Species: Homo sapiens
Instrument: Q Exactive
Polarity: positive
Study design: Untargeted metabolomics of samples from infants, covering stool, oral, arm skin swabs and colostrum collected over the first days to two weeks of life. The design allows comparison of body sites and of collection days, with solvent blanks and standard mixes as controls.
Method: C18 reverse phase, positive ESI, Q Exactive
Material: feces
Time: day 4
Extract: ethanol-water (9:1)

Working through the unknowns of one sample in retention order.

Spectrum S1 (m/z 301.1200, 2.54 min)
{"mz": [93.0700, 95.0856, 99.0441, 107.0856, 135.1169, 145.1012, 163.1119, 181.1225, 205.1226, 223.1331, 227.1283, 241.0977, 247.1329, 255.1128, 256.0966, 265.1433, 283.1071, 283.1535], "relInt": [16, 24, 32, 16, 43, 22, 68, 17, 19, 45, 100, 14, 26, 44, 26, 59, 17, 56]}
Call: Ion formula probably C16H17N2O4+. A better scan would help confirm this.

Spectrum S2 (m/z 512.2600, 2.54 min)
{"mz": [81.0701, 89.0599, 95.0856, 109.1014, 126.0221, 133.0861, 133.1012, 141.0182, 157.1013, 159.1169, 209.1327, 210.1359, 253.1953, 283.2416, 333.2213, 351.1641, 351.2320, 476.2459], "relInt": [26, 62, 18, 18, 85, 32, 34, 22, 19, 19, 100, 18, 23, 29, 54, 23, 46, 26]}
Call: Small ions: 159.1169 C12H15+, 157.1013 C12H13+, 133.1012 C10H13+, 109.1014 C8H13+, 95.0856 C7H11+, 89.0599 C4H9O2+, 81.0701 C6H9+.

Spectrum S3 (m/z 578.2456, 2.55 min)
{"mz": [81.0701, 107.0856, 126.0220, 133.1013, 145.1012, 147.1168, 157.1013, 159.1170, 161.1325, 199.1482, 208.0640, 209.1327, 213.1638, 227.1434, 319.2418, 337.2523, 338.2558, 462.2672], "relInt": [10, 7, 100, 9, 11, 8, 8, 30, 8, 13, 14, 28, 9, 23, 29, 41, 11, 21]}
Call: Tentatively 3-Sulfocholyltaurine, CC(CCC(=O)NCCS(=O)(=O)O)C1CCC2C3C(O)CC4CC(OS(=O)(=O)O)CCC4(C)C3CC(O)C12C or a related isomer (C26H45NO10S2, [M+H-H2O]+). Class: Steroids and steroid derivatives.
Assigned peaks: 462.2672 C22H40NO9+ loss of C4H4S2 | 337.2523 C24H33O+ | 319.2418 C24H31+ | 227.1434 C16H19O+ | 213.1638 C16H21+ | 209.1327 C16H17+ | 208.0640 C7H14NO4S+ | 199.1482 C15H19+ | 161.1325 C12H17+ | 159.1170 C12H15+ | 157.1013 C12H13+ | 147.1168 C11H15+ | 145.1012 C11H13+ | 133.1013 C10H13+ | 126.0220 C2H8NO3S+ | 107.0856 C8H11+ | 81.0701 C6H9+
Candidates, with the chance of each: 3-Sulfocholyltaurine, CC(CCC(=O)NCCS(=O)(=O)O)C1CCC2C3C(O)CC4CC(OS(=O)(=O)O)CCC4(C)C3CC(O)C12C as [M+H-H2O]+ (0.20) | CC(CCC(=O)NCCS(=O)(=O)O)C1CCC2C3C(OS(=O)(=O)O)CC4CC(O)CCC4(C)C3CC(O)C12C as [M+H-H2O]+ (0.07) | CC(CCC(=O)NCCS(=O)(=O)O)C1CCC2C3C(O)C=C4CC(OS(=O)(=O)O)CCC4(C)C3CCC12C as [M+H]+ (0.06) | something else (0.67)

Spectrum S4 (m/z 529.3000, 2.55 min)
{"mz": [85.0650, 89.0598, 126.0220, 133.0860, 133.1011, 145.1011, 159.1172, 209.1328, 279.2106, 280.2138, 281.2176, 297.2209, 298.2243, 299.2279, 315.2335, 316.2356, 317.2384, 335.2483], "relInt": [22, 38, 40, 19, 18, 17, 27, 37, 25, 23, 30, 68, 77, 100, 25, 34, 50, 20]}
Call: Small ions: 159.1172 C12H15+, 145.1011 C11H13+, 133.1011 C10H13+, 89.0598 C4H9O2+.

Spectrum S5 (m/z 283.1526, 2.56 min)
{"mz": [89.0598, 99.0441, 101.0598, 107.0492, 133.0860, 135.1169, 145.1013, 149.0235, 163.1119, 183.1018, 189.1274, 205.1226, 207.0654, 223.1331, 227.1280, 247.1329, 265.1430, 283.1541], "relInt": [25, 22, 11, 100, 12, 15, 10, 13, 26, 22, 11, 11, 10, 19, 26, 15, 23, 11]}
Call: C15H23O5+; most likely C15H22O5 as [M+H]+. No structure assigned.
Assigned peaks: 283.1541 precursor | 265.1430 C15H21O4+ loss of H2O | 247.1329 C15H19O3+ loss of 2 H2O | 227.1280 C12H19O4+ loss of C3H4O | 223.1331 C13H19O3+ loss of C2H4O2 | 205.1226 C13H17O2+ loss of C2H6O3 | 189.1274 C13H17O+ loss of C2H6O4 | 183.1018 C10H15O3+ loss of C5H8O2 | 163.1119 C11H15O+ loss of C4H8O4 | 149.0235 C8H5O3+ loss of C7H18O2 | 145.1013 C11H13+ loss of C4H10O5 | 135.1169 C10H15+ loss of C5H8O5 | 133.0860 C6H13O3+ loss of C9H10O2 | 107.0492 C7H7O+ loss of C8H16O4 | 101.0598 C5H9O2+ loss of C10H14O3 | 99.0441 C5H7O2+ loss of C10H16O3 | 89.0598 C4H9O2+ loss of C11H14O3

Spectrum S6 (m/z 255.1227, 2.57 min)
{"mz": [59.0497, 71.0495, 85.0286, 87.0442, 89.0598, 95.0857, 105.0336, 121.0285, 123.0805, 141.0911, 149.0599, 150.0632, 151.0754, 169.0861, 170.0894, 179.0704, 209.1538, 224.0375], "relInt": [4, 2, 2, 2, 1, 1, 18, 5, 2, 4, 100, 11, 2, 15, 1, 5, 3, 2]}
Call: Tentatively 2-[2-(2-hydroxyethoxy)ethoxy]ethyl benzoate, O=C(OCCOCCOCCO)c1ccccc1 (C13H18O5, [M+H]+). Class: Benzene and substituted derivatives.
Assigned peaks: 179.0704 C10H11O3+ loss of C3H8O2 | 169.0861 C9H13O3+ loss of C4H6O2 | 149.0599 C9H9O2+ loss of C4H10O3 | 141.0911 C8H13O2+ loss of C5H6O3 | 121.0285 C7H5O2+ loss of C6H14O3 | 105.0336 C7H5O+ loss of C6H14O4 | 59.0497 C3H7O+ loss of C10H12O4
Candidates for C13H18O5 [M+H]+, with the chance of each: 2-[2-(2-hydroxyethoxy)ethoxy]ethyl benzoate, O=C(OCCOCCOCCO)c1ccccc1 (0.62) | something else (0.38)

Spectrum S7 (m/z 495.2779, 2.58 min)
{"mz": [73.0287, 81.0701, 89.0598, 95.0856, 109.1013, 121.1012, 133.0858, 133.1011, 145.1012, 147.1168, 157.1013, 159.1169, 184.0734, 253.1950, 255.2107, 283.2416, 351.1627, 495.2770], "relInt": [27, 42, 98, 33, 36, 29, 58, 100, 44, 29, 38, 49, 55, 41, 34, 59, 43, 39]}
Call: Small ions: 159.1169 C12H15+, 157.1013 C12H13+, 147.1168 C11H15+, 145.1012 C11H13+, 133.1011 C10H13+, 121.1012 C9H13+, 109.1013 C8H13+, 95.0856 C7H11+, 89.0598 C4H9O2+, 81.0701 C6H9+, 73.0287 C3H5O2+.

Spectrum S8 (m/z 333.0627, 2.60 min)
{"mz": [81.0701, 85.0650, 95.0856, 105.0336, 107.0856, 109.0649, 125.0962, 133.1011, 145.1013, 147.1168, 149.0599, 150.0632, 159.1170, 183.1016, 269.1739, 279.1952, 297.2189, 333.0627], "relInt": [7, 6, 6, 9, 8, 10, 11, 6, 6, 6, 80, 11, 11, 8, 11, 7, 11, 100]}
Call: Small ions: 147.1168 C11H15+, 145.1013 C11H13+, 133.1011 C10H13+, 107.0856 C8H11+, 95.0856 C7H11+, 81.0701 C6H9+.

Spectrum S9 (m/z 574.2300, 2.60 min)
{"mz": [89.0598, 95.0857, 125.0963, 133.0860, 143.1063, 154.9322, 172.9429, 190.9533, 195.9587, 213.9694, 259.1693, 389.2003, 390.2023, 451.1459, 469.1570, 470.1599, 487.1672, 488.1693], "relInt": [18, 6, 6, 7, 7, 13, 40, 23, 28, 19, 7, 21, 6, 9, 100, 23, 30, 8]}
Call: Small ions: 95.0857 C7H11+, 89.0598 C4H9O2+.

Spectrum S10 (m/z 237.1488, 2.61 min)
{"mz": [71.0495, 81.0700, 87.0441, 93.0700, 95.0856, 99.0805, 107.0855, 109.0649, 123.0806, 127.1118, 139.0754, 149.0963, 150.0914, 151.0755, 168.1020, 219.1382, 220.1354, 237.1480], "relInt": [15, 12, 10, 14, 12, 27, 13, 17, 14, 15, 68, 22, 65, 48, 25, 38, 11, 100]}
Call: C14H21O3+; most likely C14H20O3 as [M+H]+. No structure assigned.
Assigned peaks: 237.1480 precursor | 219.1382 C14H19O2+ loss of H2O | 151.0755 C9H11O2+ loss of C5H10O | 149.0963 C10H13O+ loss of C4H8O2 | 139.0754 C8H11O2+ loss of C6H10O | 127.1118 C8H15O+ loss of C6H6O2 | 123.0806 C8H11O+ loss of C6H10O2 | 109.0649 C7H9O+ loss of C7H12O2 | 107.0855 C8H11+ loss of C6H10O3 | 99.0805 C6H11O+ loss of C8H10O2 | 95.0856 C7H11+ loss of C7H10O3 | 93.0700 C7H9+ loss of C7H12O3 | 87.0441 C4H7O2+ loss of C10H14O | 81.0700 C6H9+ loss of C8H12O3 | 71.0495 C4H7O+ loss of C10H14O2

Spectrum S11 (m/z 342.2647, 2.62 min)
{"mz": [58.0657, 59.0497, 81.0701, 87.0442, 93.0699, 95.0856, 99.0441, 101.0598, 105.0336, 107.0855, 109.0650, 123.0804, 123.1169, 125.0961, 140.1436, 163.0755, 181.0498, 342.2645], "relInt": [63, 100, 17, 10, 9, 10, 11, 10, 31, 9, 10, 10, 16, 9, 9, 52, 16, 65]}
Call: Ion formula probably C19H36NO4+.
Assigned peaks: 342.2645 precursor | 163.0755 C10H11O2+ loss of C9H25NO2 | 140.1436 C9H18N+ | 125.0961 C8H13O+ | 123.1169 C9H15+ | 123.0804 C8H11O+ | 109.0650 C7H9O+ | 107.0855 C8H11+ | 105.0336 C7H5O+ | 101.0598 C5H9O2+ | 99.0441 C5H7O2+ | 95.0856 C7H11+ | 93.0699 C7H9+ | 87.0442 C4H7O2+ | 81.0701 C6H9+ | 59.0497 C3H7O+ | 58.0657 C3H8N+

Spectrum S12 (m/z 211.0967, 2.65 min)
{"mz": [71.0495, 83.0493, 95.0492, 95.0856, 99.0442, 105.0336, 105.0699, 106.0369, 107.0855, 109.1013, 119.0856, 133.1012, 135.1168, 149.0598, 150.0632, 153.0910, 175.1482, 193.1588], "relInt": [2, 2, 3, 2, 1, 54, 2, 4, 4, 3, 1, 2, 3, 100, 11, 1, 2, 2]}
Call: Tentatively 2-(2-Hydroxyethoxy)ethyl benzoate, O=C(OCCOCCO)c1ccccc1 or a related isomer (C11H14O4, [M+H]+). Class: Benzene and substituted derivatives.
Assigned peaks: 149.0598 C9H9O2+ loss of C2H6O2 | 105.0336 C7H5O+ loss of C4H10O3
Candidates for C11H14O4 [M+H]+, with the chance of each: 2-(2-Hydroxyethoxy)ethyl benzoate, O=C(OCCOCCO)c1ccccc1 (0.44) | something else (0.56)

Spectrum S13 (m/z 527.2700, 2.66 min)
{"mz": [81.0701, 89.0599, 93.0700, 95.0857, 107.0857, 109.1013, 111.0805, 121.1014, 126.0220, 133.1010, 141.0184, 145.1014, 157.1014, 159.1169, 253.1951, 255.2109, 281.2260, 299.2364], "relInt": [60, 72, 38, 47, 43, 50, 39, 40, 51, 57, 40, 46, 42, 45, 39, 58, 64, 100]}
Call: Small ions: 159.1169 C12H15+, 157.1014 C12H13+, 145.1014 C11H13+, 133.1010 C10H13+, 121.1014 C9H13+, 109.1013 C8H13+, 107.0857 C8H11+, 95.0857 C7H11+, 93.0700 C7H9+, 89.0599 C4H9O2+, 81.0701 C6H9+. Formula candidates: C23H43O13+ 0.47.

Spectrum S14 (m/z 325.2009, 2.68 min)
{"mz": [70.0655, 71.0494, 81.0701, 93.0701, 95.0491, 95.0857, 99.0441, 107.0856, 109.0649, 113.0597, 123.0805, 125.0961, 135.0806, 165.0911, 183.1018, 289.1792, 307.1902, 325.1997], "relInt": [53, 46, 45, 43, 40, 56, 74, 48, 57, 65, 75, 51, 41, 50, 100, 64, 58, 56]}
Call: Precursor loses H2O to 307.1902, 2 H2O to 289.1792. Small ions: 107.0856 C8H11+, 95.0857 C7H11+, 93.0701 C7H9+, 81.0701 C6H9+, 70.0655 C4H8N+.

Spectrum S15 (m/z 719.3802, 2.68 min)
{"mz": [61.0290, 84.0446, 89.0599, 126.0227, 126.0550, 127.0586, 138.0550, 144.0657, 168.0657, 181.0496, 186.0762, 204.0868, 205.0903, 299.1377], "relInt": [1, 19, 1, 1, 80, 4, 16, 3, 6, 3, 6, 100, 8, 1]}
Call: Ion formula probably C34H59N2O12S+.
Assigned peaks: 204.0868 C8H14NO5+ | 186.0762 C8H12NO4+ | 168.0657 C8H10NO3+ | 138.0550 C7H8NO2+ | 126.0550 C6H8NO2+ | 84.0446 C4H6NO+
